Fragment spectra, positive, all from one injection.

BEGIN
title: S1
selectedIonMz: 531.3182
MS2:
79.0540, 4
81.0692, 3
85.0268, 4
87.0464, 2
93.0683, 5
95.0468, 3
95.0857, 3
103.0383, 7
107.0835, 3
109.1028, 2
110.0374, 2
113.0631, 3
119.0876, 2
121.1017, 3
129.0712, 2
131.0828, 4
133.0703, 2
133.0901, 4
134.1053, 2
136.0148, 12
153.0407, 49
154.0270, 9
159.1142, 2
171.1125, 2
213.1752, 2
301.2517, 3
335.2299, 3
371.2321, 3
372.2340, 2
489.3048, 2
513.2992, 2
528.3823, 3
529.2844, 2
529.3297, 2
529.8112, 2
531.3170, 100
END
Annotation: Fragments with one fitting formula: 121.1017 C9H13+, 103.0383 C4H7O3+, 95.0857 C7H11+, 81.0692 C6H9+, 79.0540 C6H7+. Retention 4.2 min.

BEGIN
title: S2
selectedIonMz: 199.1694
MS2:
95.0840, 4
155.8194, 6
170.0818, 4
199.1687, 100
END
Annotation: C12H23O2+; most likely C12H22O2 as [M+H]+. No structure assigned. Retention 4.2 min.

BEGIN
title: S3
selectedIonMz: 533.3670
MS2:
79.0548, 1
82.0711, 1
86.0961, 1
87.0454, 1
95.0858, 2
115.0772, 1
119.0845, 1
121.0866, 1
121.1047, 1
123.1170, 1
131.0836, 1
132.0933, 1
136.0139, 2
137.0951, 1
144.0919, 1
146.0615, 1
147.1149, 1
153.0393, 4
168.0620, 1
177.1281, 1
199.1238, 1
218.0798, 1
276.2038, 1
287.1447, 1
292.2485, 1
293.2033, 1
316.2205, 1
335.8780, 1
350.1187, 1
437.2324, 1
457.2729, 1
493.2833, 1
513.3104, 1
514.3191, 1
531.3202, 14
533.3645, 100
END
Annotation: Ion formula probably C26H54NaO9+. Another ion of the same compound would help confirm this. Retention 4.2 min.

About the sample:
Sample origin: Homo sapiens
Mass spectrometer: maXis
Method: maXis QTOF LC-MS
Treatment: diet with fewer than 10 types of plants
Data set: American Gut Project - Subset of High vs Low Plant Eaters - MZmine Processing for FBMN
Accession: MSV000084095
